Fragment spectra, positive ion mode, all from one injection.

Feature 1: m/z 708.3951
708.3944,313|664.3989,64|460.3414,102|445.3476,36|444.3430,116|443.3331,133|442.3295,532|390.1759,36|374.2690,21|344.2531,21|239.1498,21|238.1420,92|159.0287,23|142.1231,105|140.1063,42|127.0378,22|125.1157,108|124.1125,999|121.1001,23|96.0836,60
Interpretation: Tentative composition C37H58NO12+. Confidence 0.54. Retention 3.9 min.
Peak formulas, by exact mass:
708.3944: C37H58NO12+ precursor
460.3414: C28H46NO4+
142.1231: C8H16NO+
140.1063: C8H14NO+

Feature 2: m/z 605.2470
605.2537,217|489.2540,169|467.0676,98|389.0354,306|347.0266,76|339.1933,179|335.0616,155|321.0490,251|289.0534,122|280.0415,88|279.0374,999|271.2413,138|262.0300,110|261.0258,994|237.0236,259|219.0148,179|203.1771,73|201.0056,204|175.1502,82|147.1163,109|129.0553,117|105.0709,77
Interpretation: By mass alone: 147.1163 C11H15+, 129.0553 C6H9O3+. Retention 3.9 min.

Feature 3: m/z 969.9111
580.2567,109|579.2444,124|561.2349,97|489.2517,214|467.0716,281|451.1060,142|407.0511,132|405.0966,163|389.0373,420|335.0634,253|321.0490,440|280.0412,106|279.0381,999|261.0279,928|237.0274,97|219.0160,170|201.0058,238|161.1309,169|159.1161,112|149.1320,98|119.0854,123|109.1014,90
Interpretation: By mass alone: 159.1161 C12H15+, 149.1320 C11H17+, 119.0854 C9H11+, 109.1014 C8H13+. Retention 4.3 min.

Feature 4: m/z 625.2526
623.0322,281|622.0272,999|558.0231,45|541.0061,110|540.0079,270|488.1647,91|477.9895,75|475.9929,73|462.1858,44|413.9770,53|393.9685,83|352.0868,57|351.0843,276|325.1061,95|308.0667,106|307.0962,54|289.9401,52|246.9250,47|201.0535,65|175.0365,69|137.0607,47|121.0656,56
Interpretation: The ion is C36H37N2O8+. Some main peaks are unassigned, so the spectrum may be mixed. Retention 4.3 min.

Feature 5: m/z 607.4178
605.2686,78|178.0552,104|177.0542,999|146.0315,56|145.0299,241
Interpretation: Tentative composition C35H59O8+. This ion alone may not settle the call. Confidence 0.50. Retention 8.2 min.
Peak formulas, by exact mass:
177.0542: C10H9O3+

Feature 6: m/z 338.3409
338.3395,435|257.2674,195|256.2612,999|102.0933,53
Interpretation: The ion is C22H44NO+. A better scan would help confirm this. Retention 8.3 min.

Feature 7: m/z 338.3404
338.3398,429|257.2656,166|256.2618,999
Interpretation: The ion is C22H44NO+. A better scan would help confirm this. Retention 8.4 min.

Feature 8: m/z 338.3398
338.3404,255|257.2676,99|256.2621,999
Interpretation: Likely N-cyclohexylhexadecanamide, CCCCCCCCCCCCCCCC(=O)NC1CCCCC1 or a close isomer (C22H43NO, [M+H]+). Likely class: Fatty Acyls. Confidence 0.75. Retention 8.4 min.
Peak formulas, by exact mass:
338.3404: C22H44NO+ precursor
256.2621: C16H34NO+
Structure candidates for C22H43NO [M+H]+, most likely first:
N-cyclohexylhexadecanamide, CCCCCCCCCCCCCCCC(=O)NC1CCCCC1: 0.75
none of these: 0.25

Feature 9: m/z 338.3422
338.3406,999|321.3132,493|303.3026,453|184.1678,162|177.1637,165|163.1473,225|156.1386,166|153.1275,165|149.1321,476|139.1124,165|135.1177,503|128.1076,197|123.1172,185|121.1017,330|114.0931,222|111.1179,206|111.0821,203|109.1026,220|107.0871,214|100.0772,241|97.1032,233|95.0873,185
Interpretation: The ion is C22H44NO+. A better scan would help confirm this. Retention 8.6 min.

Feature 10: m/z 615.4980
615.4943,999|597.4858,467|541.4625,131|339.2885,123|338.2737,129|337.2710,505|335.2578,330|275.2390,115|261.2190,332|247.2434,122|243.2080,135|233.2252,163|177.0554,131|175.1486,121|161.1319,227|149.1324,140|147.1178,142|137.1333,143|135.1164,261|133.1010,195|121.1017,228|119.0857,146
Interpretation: The ion is C39H67O5+. Likely class: Glycerolipids. Confidence 0.99. Retention 8.6 min.
Peak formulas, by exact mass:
615.4943: C39H67O5+ precursor
597.4858: C39H65O4+
541.4625: C36H61O3+
339.2885: C21H39O3+
335.2578: C21H35O3+
247.2434: C18H31+
233.2252: C17H29+
177.0554: C10H9O3+
175.1486: C13H19+
161.1319: C12H17+
149.1324: C11H17+
147.1178: C11H15+
137.1333: C10H17+
135.1164: C10H15+
133.1010: C10H13+
121.1017: C9H13+
119.0857: C9H11+

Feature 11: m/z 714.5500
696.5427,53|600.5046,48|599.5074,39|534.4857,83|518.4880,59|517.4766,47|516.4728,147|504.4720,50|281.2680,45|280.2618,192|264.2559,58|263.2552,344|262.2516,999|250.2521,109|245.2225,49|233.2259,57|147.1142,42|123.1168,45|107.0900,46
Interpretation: Tentatively the lipid HexCer 34:2;O3 (C40H75NO9, [M+H]+). Confidence 0.52. Retention 8.7 min.
Peak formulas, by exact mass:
696.5427: C40H74NO8+
534.4857: C34H64NO3+
280.2618: C18H34NO+
262.2516: C18H32N+
250.2521: C17H32N+
233.2259: C17H29+
123.1168: C9H15+

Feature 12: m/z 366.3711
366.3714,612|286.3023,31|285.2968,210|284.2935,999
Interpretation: Tentatively N-cyclohexyloctadecanamide, CCCCCCCCCCCCCCCCCC(=O)NC1CCCCC1 or a related isomer (C24H47NO, [M+H]+). Confidence 0.66. Retention 8.9 min.
Peak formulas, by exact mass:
366.3714: C24H48NO+ precursor
284.2935: C18H38NO+
Structure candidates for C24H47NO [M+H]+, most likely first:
N-cyclohexyloctadecanamide, CCCCCCCCCCCCCCCCCC(=O)NC1CCCCC1: 0.66
none of these: 0.34

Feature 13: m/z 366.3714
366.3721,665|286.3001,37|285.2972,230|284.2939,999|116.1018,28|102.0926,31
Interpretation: C24H48NO+; most likely C24H47NO as [M+H]+. No structure assigned. A better scan would help confirm this. Confidence 0.90. Retention 9.0 min.
Peak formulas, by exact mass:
366.3721: C24H48NO+ precursor
284.2939: C18H38NO+
Structure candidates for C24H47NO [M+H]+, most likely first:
N-cyclohexyloctadecanamide, CCCCCCCCCCCCCCCCCC(=O)NC1CCCCC1: 0.42
2-heptadecyl-4,6,6-trimethyl-4,5-dihydro-1,3-oxazine, CCCCCCCCCCCCCCCCCC1=NC(C)CC(C)(C)O1: 0.03
none of these: 0.55

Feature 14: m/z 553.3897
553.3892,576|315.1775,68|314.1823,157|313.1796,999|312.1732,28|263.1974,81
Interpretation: C30H58NaO5S+; most likely C30H58O5S as [M+Na]+. No structure assigned. Confidence 0.71. Retention 9.3 min.
Peak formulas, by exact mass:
553.3892: C30H58NaO5S+ precursor
313.1796: C15H30NaO3S+
263.1974: C15H28NaO2+
Structure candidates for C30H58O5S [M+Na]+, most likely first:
Didodecyl 3,3'-sulphinylbispropionate, CCCCCCCCCCCCOC(=O)CC[S+]([O-])CCC(=O)OCCCCCCCCCCCC: 0.37
none of these: 0.63

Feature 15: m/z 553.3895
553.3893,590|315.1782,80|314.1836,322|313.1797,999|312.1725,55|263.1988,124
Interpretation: C30H58NaO5S+; most likely C30H58O5S as [M+Na]+. No structure assigned. Confidence 0.71. Retention 9.3 min.
Peak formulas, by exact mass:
553.3893: C30H58NaO5S+ precursor
313.1797: C15H30NaO3S+
263.1988: C15H28NaO2+
Structure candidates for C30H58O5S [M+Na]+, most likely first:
Didodecyl 3,3'-sulphinylbispropionate, CCCCCCCCCCCCOC(=O)CC[S+]([O-])CCC(=O)OCCCCCCCCCCCC: 0.37
none of these: 0.63

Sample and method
Species: Capsicum annuum
Mass spectrometer: maXis
Material: stem
Method: maXis QTOF, C18, positive mode
Title: 3D Nightshade MaXis
Keywords: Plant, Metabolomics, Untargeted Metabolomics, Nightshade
